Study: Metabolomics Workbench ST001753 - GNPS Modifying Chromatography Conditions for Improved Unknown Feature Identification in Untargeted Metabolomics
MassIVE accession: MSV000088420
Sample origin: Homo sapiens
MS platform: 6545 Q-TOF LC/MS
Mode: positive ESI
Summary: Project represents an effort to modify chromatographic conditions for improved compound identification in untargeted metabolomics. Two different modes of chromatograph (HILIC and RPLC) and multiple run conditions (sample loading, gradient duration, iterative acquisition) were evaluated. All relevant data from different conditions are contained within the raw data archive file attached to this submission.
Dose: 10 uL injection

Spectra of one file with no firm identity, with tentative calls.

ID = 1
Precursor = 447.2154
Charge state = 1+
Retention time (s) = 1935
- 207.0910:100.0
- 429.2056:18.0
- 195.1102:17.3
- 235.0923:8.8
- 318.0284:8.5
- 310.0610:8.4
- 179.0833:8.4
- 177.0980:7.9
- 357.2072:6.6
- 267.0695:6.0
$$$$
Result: [M+H]+ of C24H26N6O3; best candidate, uncertain: Olmesartan, CCCc1nc(C(C)(C)O)c(C(=O)O)n1Cc1ccc(-c2ccccc2-c2nn[nH]n2)cc1. Class: Benzene and substituted derivatives.
Peak formulas, by exact mass: 177.0980 C5H13N4O3+ | 195.1102 C8H13N5O+• | 207.0910 C14H11N2+ | 357.2072 C23H25N4+ loss of CH2N2O3
Possible structures for C24H26N6O3 [M+H]+ (probability): Olmesartan, CCCc1nc(C(C)(C)O)c(C(=O)O)n1Cc1ccc(-c2ccccc2-c2nn[nH]n2)cc1 0.58 | none of these 0.42

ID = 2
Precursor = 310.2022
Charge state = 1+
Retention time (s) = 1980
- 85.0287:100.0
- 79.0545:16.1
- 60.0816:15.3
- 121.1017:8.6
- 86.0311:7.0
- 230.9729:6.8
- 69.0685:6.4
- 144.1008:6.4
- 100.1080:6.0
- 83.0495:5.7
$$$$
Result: Best ion formula, uncertain: C17H28NO4+. The call may need more than this one scan.
Peak formulas, by exact mass: 60.0816 C3H10N+ | 79.0545 C6H7+ | 83.0495 C5H7O+ | 85.0287 C4H5O2+ | 121.1017 C9H13+ | 144.1008 C7H14NO2+

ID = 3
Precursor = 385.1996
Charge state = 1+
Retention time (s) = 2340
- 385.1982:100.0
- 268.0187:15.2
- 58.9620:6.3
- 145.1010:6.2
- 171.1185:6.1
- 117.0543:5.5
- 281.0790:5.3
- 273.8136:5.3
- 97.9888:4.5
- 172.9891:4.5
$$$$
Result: Best ion formula, uncertain: C21H30NaO5+.

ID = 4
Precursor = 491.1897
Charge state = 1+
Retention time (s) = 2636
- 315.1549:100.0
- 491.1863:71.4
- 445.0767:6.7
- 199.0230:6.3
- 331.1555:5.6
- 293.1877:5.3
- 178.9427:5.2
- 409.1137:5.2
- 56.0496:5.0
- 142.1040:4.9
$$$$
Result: Best ion formula, uncertain: C23H32NaO10+.

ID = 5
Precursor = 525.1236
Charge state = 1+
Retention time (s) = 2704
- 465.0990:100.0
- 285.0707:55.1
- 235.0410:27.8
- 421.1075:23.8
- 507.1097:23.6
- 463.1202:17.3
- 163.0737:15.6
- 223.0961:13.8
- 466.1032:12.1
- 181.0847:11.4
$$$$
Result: Mass differences fit H2O to 507.1097, C2H4O2 to 465.0990.

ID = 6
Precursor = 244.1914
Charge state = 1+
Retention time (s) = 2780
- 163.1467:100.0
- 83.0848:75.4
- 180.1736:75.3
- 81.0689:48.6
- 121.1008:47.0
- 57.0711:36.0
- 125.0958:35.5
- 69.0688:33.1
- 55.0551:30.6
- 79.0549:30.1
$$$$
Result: Mass differences fit CH2O2 + H2O to 180.1736. Low-mass fragments fit 125.0958 C8H13O+, 83.0848 C6H11+.

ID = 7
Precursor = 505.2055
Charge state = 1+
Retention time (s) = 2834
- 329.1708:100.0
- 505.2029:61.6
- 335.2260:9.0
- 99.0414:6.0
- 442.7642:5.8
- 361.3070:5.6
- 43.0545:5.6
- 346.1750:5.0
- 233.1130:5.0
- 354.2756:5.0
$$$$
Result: Best ion formula, uncertain: C24H34NaO10+.
Peak formulas, by exact mass: 43.0545 C3H7+ | 99.0414 C3H8NaO2+ | 329.1708 C18H26NaO4+ | 505.2029 precursor

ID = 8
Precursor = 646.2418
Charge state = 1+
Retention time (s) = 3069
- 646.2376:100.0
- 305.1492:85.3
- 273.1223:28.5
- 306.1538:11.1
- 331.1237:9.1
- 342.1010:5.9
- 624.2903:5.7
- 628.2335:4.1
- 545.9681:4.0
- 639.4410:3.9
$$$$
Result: Ranked ion formulas (unconfirmed): C34H36N3O10+, score 0.28.

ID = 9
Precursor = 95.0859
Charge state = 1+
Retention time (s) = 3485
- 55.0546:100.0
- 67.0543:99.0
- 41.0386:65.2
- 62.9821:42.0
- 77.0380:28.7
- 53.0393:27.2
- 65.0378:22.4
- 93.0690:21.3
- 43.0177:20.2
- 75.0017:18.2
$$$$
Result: Best ion formula, uncertain: C7H11+. The call may need more than this one scan.
Peak formulas, by exact mass: 41.0386 C3H5+ loss of C4H6 | 53.0393 C4H5+ loss of C3H6 | 55.0546 C4H7+ loss of C3H4 | 65.0378 C5H5+ loss of C2H6 | 67.0543 C5H7+ loss of C2H4

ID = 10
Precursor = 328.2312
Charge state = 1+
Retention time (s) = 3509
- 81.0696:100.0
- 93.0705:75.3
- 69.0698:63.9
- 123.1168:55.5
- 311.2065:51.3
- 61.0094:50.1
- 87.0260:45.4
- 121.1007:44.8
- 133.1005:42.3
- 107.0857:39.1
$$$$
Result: Best ion formula, uncertain: C18H34NO2S+.
Peak formulas, by exact mass: 69.0698 C5H9+ | 81.0696 C6H9+ | 87.0260 C4H7S+ | 93.0705 C7H9+ | 107.0857 C8H11+ | 121.1007 C9H13+ | 123.1168 C9H15+ | 133.1005 C10H13+

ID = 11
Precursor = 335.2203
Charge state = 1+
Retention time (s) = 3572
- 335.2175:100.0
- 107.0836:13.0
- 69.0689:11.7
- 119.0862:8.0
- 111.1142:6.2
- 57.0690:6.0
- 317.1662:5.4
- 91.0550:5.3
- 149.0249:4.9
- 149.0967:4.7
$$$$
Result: Ion C18H32NaO4+, likely [M+Na]+ of C18H32O4; structure open.

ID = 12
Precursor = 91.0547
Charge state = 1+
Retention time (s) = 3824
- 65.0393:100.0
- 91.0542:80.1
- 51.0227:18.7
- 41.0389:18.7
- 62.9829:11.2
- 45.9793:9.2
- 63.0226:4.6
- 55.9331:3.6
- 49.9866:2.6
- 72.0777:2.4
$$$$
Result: Best ion formula, uncertain: C7H7+. The call may need more than this one scan.
Peak formulas, by exact mass: 41.0389 C3H5+ loss of C4H2 | 51.0227 C4H3+ loss of C3H4 | 63.0226 C5H3+ loss of C2H4 | 65.0393 C5H5+ loss of C2H2

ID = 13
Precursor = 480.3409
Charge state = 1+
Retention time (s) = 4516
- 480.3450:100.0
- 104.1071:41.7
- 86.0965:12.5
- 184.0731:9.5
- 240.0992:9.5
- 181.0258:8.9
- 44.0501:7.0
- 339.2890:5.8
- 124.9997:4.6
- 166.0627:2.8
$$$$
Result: Low-mass fragments fit 104.1071 C5H14NO+, 86.0965 C5H12N+, 44.0501 C2H6N+. Often a marker: 104.1071 (choline); isomers are possible.

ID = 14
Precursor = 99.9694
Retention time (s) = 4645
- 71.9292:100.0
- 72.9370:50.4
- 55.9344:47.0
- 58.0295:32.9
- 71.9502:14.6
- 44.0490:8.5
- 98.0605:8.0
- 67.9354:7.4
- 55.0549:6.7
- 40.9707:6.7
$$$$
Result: Not annotated.

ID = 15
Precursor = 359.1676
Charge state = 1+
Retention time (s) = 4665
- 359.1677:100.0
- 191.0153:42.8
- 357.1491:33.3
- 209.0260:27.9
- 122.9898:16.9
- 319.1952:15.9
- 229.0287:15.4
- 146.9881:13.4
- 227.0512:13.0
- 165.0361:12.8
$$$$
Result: Unassigned.

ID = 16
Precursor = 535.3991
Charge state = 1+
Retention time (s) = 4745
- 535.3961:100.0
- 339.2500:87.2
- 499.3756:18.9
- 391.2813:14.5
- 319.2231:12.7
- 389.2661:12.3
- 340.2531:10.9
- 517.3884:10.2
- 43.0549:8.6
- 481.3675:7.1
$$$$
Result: Mass differences fit 2 H2O to 499.3756.

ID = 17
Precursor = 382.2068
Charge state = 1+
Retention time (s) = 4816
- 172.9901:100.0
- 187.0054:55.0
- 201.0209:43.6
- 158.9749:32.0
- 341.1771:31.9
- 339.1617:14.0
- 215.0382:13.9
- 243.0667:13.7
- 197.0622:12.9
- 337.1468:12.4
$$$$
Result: Mass differences fit C2H7N to 337.1468. Ranked ion formulas (unconfirmed): C20H32NO4S+, score 0.30.

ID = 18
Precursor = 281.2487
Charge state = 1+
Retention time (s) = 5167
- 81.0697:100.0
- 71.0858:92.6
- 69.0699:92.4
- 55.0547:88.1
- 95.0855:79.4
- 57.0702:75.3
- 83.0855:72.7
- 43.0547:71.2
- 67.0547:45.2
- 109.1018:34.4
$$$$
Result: The ion is C18H33O2+. Class: Fatty Acyls.
Peak formulas, by exact mass: 43.0547 C3H7+ | 55.0547 C4H7+ | 57.0702 C4H9+ | 67.0547 C5H7+ | 69.0699 C5H9+ | 71.0858 C5H11+ | 81.0697 C6H9+ | 83.0855 C6H11+ | 95.0855 C7H11+ | 109.1018 C8H13+

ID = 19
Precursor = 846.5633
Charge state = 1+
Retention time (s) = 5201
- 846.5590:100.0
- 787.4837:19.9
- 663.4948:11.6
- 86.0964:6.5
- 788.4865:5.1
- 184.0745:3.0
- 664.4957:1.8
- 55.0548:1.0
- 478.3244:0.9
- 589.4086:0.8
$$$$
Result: The ion is C46H82NNaO9P+.

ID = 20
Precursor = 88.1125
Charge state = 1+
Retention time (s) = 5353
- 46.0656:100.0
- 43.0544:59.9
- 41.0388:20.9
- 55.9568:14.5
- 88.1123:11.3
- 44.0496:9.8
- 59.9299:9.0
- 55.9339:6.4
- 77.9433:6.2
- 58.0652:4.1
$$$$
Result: Ion C5H14N+, likely [M+H]+ of C5H13N; structure open. Class: Organonitrogen compounds.
Peak formulas, by exact mass: 41.0388 C3H5+ loss of C2H9N | 43.0544 C3H7+ loss of C2H7N | 44.0496 C2H6N+ loss of C3H8 | 46.0656 C2H8N+ loss of C3H6 | 58.0652 C3H8N+ loss of C2H6 | 88.1123 precursor
Possible structures for C5H13N [M+H]+ (probability): N-ethylpropan-1-amine, CCCNCC 0.16 | N,N-dimethylpropan-1-amine, CCCN(C)C 0.08 | N-ethylpropan-2-amine, CCNC(C)C 0.04 | methanidyl-methyl-propan-2-ylazanium, [CH2-][NH+](C)C(C)C 0.03 | none of these 0.69

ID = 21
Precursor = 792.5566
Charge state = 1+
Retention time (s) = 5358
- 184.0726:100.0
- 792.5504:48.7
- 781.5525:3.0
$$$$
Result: Best ion formula, uncertain: C45H79NO8P+.
Peak formulas, by exact mass: 184.0726 C5H15NO4P+ | 792.5504 precursor

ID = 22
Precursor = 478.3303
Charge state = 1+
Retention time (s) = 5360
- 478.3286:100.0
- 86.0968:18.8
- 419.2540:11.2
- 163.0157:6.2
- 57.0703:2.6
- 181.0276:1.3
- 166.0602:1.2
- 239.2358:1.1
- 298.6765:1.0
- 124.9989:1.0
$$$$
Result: Probably LPC 16:0, C24H50NO7P, as [M+H-H2O]+.
Peak formulas, by exact mass: 57.0703 C4H9+ | 86.0968 C5H12N+ | 124.9989 C2H6O4P+ | 163.0157 C5H8O4P+ | 239.2358 C16H31O+ | 419.2540 C21H40O6P+ loss of C3H9N | 478.3286 precursor

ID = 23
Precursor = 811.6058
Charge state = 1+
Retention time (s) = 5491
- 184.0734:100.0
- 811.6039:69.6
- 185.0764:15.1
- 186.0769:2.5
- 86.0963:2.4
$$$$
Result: Lipid PC 38:4 (C46H84NO8P, [M+H]+); chains and positions are not fixed. What was isolated is the M+1 isotope of that ion.

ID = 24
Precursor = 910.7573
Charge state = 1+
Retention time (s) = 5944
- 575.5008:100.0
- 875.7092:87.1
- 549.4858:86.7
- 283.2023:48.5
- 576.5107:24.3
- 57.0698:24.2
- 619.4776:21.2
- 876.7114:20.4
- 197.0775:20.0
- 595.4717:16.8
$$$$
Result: Low-mass fragments fit 57.0698 C4H9+.

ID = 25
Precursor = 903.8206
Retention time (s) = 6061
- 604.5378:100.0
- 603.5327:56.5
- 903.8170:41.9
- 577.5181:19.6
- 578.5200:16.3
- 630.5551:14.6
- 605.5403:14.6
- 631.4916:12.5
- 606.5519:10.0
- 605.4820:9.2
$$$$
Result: The ion is C57H108NO6+. What was isolated is the M+1 isotope of that ion.

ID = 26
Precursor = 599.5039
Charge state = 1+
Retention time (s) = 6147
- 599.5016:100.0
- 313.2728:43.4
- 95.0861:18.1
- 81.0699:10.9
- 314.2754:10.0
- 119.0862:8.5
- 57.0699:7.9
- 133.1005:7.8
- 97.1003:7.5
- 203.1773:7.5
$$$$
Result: Low-mass fragments fit 133.1005 C10H13+, 81.0699 C6H9+, 57.0699 C4H9+.

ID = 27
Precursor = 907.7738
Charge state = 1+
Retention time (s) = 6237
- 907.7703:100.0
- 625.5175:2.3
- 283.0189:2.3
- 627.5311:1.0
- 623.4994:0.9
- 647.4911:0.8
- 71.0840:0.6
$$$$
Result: Best ion formula, uncertain: C57H104NaO6+. The call may need more than this one scan.
Peak formulas, by exact mass: 623.4994 C39H68NaO4+ | 627.5311 C39H72NaO4+ | 907.7703 precursor

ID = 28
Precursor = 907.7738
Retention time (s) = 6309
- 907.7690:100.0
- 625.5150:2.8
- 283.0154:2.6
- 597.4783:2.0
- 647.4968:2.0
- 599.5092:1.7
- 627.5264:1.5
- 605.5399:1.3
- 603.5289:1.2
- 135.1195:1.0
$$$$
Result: Best ion formula, uncertain: C57H104NaO6+.

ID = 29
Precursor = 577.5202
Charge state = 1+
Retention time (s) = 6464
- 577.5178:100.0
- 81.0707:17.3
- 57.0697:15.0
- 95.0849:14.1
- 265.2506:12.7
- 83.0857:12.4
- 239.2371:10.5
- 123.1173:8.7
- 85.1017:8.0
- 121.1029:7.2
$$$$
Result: Best ion formula, uncertain: C37H69O4+.
Peak formulas, by exact mass: 57.0697 C4H9+ | 81.0707 C6H9+ | 83.0857 C6H11+ | 85.1017 C6H13+ | 95.0849 C7H11+ | 123.1173 C9H15+ | 239.2371 C16H31O+ | 577.5178 precursor

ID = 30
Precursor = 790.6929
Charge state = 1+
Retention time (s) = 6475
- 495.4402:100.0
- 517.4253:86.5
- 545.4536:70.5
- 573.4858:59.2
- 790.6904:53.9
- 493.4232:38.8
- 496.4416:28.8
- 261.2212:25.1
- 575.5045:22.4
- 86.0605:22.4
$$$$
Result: The ion is C49H92NO6+. Class: Glycerolipids. A better scan would help confirm this.
Peak formulas, by exact mass: 261.2212 C18H29O+ | 493.4232 C31H57O4+ | 495.4402 C31H59O4+ | 517.4253 C33H57O4+ | 545.4536 C35H61O4+ | 573.4858 C37H65O4+ | 575.5045 C37H67O4+ | 790.6904 precursor

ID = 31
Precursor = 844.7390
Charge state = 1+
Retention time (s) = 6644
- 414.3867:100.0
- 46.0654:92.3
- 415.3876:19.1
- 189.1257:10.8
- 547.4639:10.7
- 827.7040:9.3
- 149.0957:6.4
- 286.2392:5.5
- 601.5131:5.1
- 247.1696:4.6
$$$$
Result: Best ion formula, uncertain: C53H98NO6+. Class: Glycerolipids.
Peak formulas, by exact mass: 149.0957 C10H13O+ | 247.1696 C16H23O2+ | 414.3867 C29H50O+•

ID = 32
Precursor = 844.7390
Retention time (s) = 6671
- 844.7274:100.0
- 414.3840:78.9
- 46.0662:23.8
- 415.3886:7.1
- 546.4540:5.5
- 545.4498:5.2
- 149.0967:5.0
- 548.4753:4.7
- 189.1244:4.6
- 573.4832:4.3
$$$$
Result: Best ion formula, uncertain: C53H98NO6+.
Peak formulas, by exact mass: 149.0967 C10H13O+ | 414.3840 C29H50O+•

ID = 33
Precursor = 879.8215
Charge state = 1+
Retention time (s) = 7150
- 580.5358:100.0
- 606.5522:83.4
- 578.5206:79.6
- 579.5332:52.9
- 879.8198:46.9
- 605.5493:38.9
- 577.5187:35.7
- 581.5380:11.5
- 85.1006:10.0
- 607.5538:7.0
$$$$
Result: The ion is C55H108NO6+. What was isolated is the M+1 isotope of that ion.

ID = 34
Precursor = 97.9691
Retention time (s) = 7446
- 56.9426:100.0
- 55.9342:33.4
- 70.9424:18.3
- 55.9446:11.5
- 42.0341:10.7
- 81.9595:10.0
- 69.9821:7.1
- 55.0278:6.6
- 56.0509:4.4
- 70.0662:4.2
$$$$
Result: Likely inorganic or metal-containing ion.
